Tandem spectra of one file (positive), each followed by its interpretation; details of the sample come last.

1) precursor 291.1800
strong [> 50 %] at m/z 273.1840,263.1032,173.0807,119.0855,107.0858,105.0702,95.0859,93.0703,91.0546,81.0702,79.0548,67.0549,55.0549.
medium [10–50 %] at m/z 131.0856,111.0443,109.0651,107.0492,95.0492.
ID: Best ion formula, uncertain: C14H27O6+. (p = 0.58). Eluted at 5.1 min.
Fragment ions: 173.0807: C8H13O4+ (loss of C6H14O2); 131.0856: C10H11+ (loss of C4H16O6); 119.0855: C9H11+ (loss of C5H16O6); 111.0443: C6H7O2+ (loss of C8H20O4); 109.0651: C7H9O+ (loss of C7H18O5); 107.0858: C8H11+ (loss of C6H16O6); 107.0492: C7H7O+ (loss of C7H20O5); 105.0702: C8H9+ (loss of C6H18O6); 95.0859: C7H11+ (loss of C7H16O6); 95.0492: C6H7O+ (loss of C8H20O5); 93.0703: C7H9+ (loss of C7H18O6); 91.0546: C7H7+; 81.0702: C6H9+; 79.0548: C6H7+; 67.0549: C5H7+; 55.0549: C4H7+

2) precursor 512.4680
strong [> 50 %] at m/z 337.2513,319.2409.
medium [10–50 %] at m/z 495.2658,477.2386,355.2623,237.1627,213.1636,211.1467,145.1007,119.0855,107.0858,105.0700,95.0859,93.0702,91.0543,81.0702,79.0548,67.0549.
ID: Small ions: 107.0858 C8H11+, 105.0700 C8H9+, 95.0859 C7H11+, 93.0702 C7H9+, 91.0543 C7H7+, 81.0702 C6H9+, 79.0548 C6H7+, 67.0549 C5H7+. Eluted at 5.1 min.

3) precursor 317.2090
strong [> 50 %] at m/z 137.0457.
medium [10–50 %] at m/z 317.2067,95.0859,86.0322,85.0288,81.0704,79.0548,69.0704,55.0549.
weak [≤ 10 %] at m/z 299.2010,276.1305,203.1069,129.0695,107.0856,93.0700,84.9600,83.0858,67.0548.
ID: Likely formula C20H28O3 ([M+H]+, ion C20H29O3+). (p = 0.70). Eluted at 5.0 min.
Fragment ions: 299.2010: C20H27O2+ (loss of H2O); 203.1069: C13H15O2+ (loss of C7H14O); 129.0695: C10H9+ (loss of C10H20O3); 107.0856: C8H11+; 95.0859: C7H11+; 93.0700: C7H9+; 85.0288: C4H5O2+; 83.0858: C6H11+; 81.0704: C6H9+; 79.0548: C6H7+; 69.0704: C5H9+; 67.0548: C5H7+; 55.0549: C4H7+

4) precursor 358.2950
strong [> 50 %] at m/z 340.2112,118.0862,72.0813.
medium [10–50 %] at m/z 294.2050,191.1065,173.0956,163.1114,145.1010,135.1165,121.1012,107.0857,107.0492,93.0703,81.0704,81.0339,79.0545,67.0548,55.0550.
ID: Best ion formula, uncertain: C20H40NO4+. This scan alone may not settle the call. (p = 0.86). Eluted at 5.0 min.
Fragment ions: 191.1065: C12H15O2+ (loss of C8H25NO2); 173.0956: C12H13O+ (loss of C8H27NO3); 163.1114: C11H15O+ (loss of C9H25NO3); 145.1010: C11H13+; 135.1165: C10H15+; 121.1012: C9H13+; 118.0862: C5H12NO2+; 107.0857: C8H11+; 107.0492: C7H7O+; 93.0703: C7H9+; 81.0704: C6H9+; 81.0339: C5H5O+; 79.0545: C6H7+; 72.0813: C4H10N+; 67.0548: C5H7+; 55.0550: C4H7+

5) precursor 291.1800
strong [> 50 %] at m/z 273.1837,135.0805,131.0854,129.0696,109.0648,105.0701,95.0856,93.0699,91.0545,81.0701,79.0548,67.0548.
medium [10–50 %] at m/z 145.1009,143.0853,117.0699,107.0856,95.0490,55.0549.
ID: Best ion formula, uncertain: C14H27O6+. (p = 0.58). Eluted at 5.1 min.
Fragment ions: 145.1009: C11H13+ (loss of C3H14O6); 143.0853: C11H11+ (loss of C3H16O6); 135.0805: C9H11O+ (loss of C5H16O5); 131.0854: C10H11+ (loss of C4H16O6); 129.0696: C10H9+ (loss of C4H18O6); 117.0699: C9H9+ (loss of C5H18O6); 109.0648: C7H9O+ (loss of C7H18O5); 107.0856: C8H11+ (loss of C6H16O6); 105.0701: C8H9+ (loss of C6H18O6); 95.0856: C7H11+ (loss of C7H16O6); 95.0490: C6H7O+ (loss of C8H20O5); 93.0699: C7H9+ (loss of C7H18O6); 91.0545: C7H7+; 81.0701: C6H9+; 79.0548: C6H7+; 67.0548: C5H7+; 55.0549: C4H7+

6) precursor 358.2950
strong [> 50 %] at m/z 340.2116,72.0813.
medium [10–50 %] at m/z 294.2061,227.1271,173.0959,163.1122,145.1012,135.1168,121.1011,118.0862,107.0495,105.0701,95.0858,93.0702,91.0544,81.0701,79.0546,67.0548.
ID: Best ion formula, uncertain: C20H40NO4+. This scan alone may not settle the call. (p = 0.77). Eluted at 5.1 min.
Fragment ions: 173.0959: C12H13O+ (loss of C8H27NO3); 163.1122: C11H15O+ (loss of C9H25NO3); 145.1012: C11H13+; 135.1168: C10H15+; 121.1011: C9H13+; 107.0495: C7H7O+; 105.0701: C8H9+; 95.0858: C7H11+; 93.0702: C7H9+; 91.0544: C7H7+; 81.0701: C6H9+; 79.0546: C6H7+; 67.0548: C5H7+

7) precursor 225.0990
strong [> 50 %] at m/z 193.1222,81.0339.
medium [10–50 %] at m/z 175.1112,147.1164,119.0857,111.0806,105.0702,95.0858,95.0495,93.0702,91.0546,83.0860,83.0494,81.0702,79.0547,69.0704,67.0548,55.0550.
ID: Small ions: 119.0857 C9H11+, 105.0702 C8H9+, 95.0858 C7H11+, 93.0702 C7H9+, 91.0546 C7H7+, 83.0860 C6H11+, 81.0702 C6H9+, 79.0547 C6H7+, 69.0704 C5H9+, 67.0548 C5H7+, 55.0550 C4H7+. Eluted at 5.1 min.

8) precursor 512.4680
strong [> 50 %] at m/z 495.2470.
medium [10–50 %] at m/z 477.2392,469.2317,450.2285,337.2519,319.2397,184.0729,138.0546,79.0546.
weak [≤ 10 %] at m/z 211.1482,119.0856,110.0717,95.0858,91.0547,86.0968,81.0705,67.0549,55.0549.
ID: Small ions: 119.0856 C9H11+, 95.0858 C7H11+, 91.0547 C7H7+, 86.0968 C5H12N+, 81.0705 C6H9+, 79.0546 C6H7+, 67.0549 C5H7+, 55.0549 C4H7+. Eluted at 5.1 min.

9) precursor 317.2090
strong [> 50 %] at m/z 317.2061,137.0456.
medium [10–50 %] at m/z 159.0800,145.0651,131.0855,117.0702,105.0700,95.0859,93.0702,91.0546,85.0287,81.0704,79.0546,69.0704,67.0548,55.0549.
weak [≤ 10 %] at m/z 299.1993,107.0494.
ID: Small ions: 117.0702 C9H9+, 105.0700 C8H9+, 95.0859 C7H11+, 93.0702 C7H9+, 91.0546 C7H7+, 85.0287 C4H5O2+, 81.0704 C6H9+, 79.0546 C6H7+, 69.0704 C5H9+, 67.0548 C5H7+, 55.0549 C4H7+. Eluted at 5.1 min.

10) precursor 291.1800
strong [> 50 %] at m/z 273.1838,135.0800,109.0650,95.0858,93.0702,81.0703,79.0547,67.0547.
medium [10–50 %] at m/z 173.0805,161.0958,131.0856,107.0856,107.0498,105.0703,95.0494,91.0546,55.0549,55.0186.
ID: Best ion formula, uncertain: C14H27O6+. (p = 0.58). Eluted at 5.1 min.
Fragment ions: 173.0805: C8H13O4+ (loss of C6H14O2); 161.0958: C11H13O+ (loss of C3H14O5); 135.0800: C9H11O+ (loss of C5H16O5); 131.0856: C10H11+ (loss of C4H16O6); 109.0650: C7H9O+ (loss of C7H18O5); 107.0856: C8H11+ (loss of C6H16O6); 107.0498: C7H7O+ (loss of C7H20O5); 105.0703: C8H9+ (loss of C6H18O6); 95.0858: C7H11+ (loss of C7H16O6); 95.0494: C6H7O+ (loss of C8H20O5); 93.0702: C7H9+ (loss of C7H18O6); 91.0546: C7H7+; 81.0703: C6H9+; 79.0547: C6H7+; 67.0547: C5H7+; 55.0549: C4H7+; 55.0186: C3H3O+

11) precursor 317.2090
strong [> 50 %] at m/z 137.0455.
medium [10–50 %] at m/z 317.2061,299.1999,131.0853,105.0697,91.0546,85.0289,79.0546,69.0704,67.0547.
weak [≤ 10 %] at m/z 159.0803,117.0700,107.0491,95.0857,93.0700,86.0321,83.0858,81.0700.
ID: Likely formula C20H28O3 ([M+H]+, ion C20H29O3+). (p = 0.72). Eluted at 5.1 min.
Fragment ions: 299.1999: C20H27O2+ (loss of H2O); 159.0803: C11H11O+ (loss of C9H18O2); 131.0853: C10H11+ (loss of C10H18O3); 117.0700: C9H9+; 107.0491: C7H7O+; 105.0697: C8H9+; 95.0857: C7H11+; 93.0700: C7H9+; 91.0546: C7H7+; 85.0289: C4H5O2+; 83.0858: C6H11+; 81.0700: C6H9+; 79.0546: C6H7+; 69.0704: C5H9+; 67.0547: C5H7+

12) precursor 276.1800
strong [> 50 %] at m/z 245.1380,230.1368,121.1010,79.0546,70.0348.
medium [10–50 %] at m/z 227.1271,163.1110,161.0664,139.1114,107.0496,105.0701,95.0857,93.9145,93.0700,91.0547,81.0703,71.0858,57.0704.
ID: Best ion formula, uncertain: C13H26NO5+. (p = 0.67). Eluted at 5.1 min.
Fragment ions: 245.1380: C12H21O5+ (loss of CH5N); 227.1271: C12H19O4+ (loss of CH7NO); 163.1110: C11H15O+ (loss of C2H11NO4); 139.1114: C9H15O+ (loss of C4H11NO4); 121.1010: C9H13+ (loss of C4H13NO5); 107.0496: C7H7O+ (loss of C6H19NO4); 105.0701: C8H9+ (loss of C5H17NO5); 95.0857: C7H11+ (loss of C6H15NO5); 93.0700: C7H9+ (loss of C6H17NO5); 91.0547: C7H7+ (loss of C6H19NO5); 81.0703: C6H9+ (loss of C7H17NO5); 79.0546: C6H7+ (loss of C7H19NO5); 71.0858: C5H11+; 57.0704: C4H9+

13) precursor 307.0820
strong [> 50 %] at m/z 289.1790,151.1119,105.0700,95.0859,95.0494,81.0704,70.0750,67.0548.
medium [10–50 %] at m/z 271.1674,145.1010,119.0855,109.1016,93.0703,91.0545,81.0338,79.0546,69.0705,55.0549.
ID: Best ion formula, uncertain: C15H15O7+. This spectrum alone may not be enough to confirm it. (p = 0.57). Eluted at 5.1 min.
Fragment ions: 145.1010: C11H13+ (loss of C4H2O7); 119.0855: C9H11+ (loss of C6H4O7); 105.0700: C8H9+; 95.0859: C7H11+; 95.0494: C6H7O+; 93.0703: C7H9+; 91.0545: C7H7+; 81.0704: C6H9+; 81.0338: C5H5O+; 79.0546: C6H7+; 69.0705: C5H9+; 67.0548: C5H7+; 55.0549: C4H7+

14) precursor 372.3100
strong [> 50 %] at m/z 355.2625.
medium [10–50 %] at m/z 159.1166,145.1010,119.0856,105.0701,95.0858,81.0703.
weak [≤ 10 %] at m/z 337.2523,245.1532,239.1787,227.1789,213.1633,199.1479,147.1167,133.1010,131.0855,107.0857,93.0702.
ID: The ion is C21H42NO4+. This scan alone may not settle the call. Much of the strong signal is not assigned to this ion. Eluted at 5.1 min.

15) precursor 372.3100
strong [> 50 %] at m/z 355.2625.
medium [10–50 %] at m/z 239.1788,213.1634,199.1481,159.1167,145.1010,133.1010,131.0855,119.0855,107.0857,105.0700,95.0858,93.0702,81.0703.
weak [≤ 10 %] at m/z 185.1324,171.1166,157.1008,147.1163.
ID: The ion is C21H42NO4+. This scan alone may not settle the call. (p = 0.96). Eluted at 5.0 min.
Fragment ions: 199.1481: C15H19+ (loss of C6H23NO4); 185.1324: C14H17+ (loss of C7H25NO4); 171.1166: C13H15+; 159.1167: C12H15+; 157.1008: C12H13+; 147.1163: C11H15+; 145.1010: C11H13+; 133.1010: C10H13+; 131.0855: C10H11+; 119.0855: C9H11+; 107.0857: C8H11+; 105.0700: C8H9+; 95.0858: C7H11+; 93.0702: C7H9+; 81.0703: C6H9+
Structure candidates for C21H38O4 [M+NH4]+, most likely first: Rioprostil, CCCCC(C)(O)CC=CC1C(O)CC(=O)C1CCCCCCCO 0.11; something else 0.89

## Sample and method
Sample origin: Papio
MS platform: Q Exactive
Preparation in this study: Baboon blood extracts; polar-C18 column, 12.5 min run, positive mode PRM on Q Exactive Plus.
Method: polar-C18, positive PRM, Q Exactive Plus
Material: blood
Title: Massive UTEP BB Pos PRM 04192019
